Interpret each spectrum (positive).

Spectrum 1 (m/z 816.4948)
dominant, above 70% of base peak: 215.1280 [C11H19O4+]. minor, 10-30%: 216.1309	259.1545 [C13H23O5+]	303.1809 [C15H27O6+]. trace, below 10%: 81.0695 [C6H9+]	97.1011 [C7H13+]	99.0443 [C5H7O2+]	125.0965 [C8H13O+]	816.4952 [precursor].
Call: Ion formula probably C38H74NO17+. (p = 0.66). Eluted at 13.2 min.
Candidates for C38H70O17 [M+NH4]+, with the chance of each: O=C(O)CCCCCCCC(=O)OCCOCCOCCOCCOCCOCCOCCOCCOCCOCCOC(=O)CCCCCCCC(=O)O (in silico) 0.20; not listed 0.80

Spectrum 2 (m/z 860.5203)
dominant, above 70% of base peak: 215.1281 [C11H19O4+]. minor, 10-30%: 97.1012 [C7H13+]	216.1322	259.1553 [C13H23O5+]	303.1808 [C15H27O6+]. trace, below 10%: 83.0855 [C6H11+]	99.0441 [C5H7O2+]	125.0960 [C8H13O+]	347.2075 [C17H31O7+]	860.5214 [precursor].
Call: Ion C40H78NO18+, likely [M+NH4]+ of C40H74O18; structure open. (p = 0.80). Eluted at 13.2 min.
Candidates for C40H74O18 [M+NH4]+, with the chance of each: O=C(O)CCCCCCCC(=O)OCCOCCOCCOCCOCCOCCOCCOCCOCCOCCOCCOC(=O)CCCCCCCC(=O)O (in silico) 0.16; not listed 0.84

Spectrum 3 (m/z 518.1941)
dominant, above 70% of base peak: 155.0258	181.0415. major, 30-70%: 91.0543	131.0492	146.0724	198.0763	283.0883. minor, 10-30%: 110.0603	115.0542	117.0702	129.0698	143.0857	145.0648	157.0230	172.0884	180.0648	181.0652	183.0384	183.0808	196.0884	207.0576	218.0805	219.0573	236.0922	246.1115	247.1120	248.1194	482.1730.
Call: Likely calcium adduct ion: CaC16H38N4O10S+. (p = 0.66). Eluted at 13.2 min.

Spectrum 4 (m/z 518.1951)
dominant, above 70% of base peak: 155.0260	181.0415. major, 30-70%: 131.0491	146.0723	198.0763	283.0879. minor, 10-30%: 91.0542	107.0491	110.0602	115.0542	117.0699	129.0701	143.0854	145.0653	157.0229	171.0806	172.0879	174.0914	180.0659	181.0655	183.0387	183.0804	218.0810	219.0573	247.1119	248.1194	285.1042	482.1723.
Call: Likely calcium adduct ion: CaC16H38N4O10S+. (p = 0.66). Eluted at 13.2 min.

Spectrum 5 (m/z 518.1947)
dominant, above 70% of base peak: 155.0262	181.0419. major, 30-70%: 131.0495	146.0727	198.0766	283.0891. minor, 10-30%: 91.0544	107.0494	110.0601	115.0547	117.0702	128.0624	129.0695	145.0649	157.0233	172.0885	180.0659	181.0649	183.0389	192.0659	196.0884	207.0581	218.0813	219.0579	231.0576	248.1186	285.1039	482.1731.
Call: Likely calcium adduct ion: CaC16H38N4O10S+. (p = 0.66). Eluted at 13.3 min.

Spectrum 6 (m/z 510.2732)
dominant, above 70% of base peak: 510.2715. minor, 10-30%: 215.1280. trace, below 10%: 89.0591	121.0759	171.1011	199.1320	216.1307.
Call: Small ions: 121.0759 C7H9N2+, 89.0591 C4H9O2+. No confident formula. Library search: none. Eluted at 13.3 min.

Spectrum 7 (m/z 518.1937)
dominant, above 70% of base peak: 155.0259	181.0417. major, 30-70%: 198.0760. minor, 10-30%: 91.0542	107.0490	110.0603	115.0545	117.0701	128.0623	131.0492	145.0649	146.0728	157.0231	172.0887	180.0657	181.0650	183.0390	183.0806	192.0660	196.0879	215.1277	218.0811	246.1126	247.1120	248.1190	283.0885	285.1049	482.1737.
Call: Likely calcium adduct ion: CaC16H38N4O10S+. (p = 0.66). Eluted at 13.3 min.

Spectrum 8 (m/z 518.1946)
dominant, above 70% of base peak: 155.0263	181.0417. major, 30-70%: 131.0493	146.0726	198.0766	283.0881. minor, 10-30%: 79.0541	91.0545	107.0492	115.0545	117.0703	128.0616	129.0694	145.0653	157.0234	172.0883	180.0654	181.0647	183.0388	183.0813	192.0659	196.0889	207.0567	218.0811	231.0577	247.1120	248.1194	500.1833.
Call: Likely calcium adduct ion: CaC16H38N4O10S+. (p = 0.66). Eluted at 13.4 min.

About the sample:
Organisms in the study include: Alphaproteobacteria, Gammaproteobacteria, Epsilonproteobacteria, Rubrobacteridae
Mass spectrometer: maXis
Extract: acetone extract of biomass
Method: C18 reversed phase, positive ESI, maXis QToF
Material: bacterial cells
Study: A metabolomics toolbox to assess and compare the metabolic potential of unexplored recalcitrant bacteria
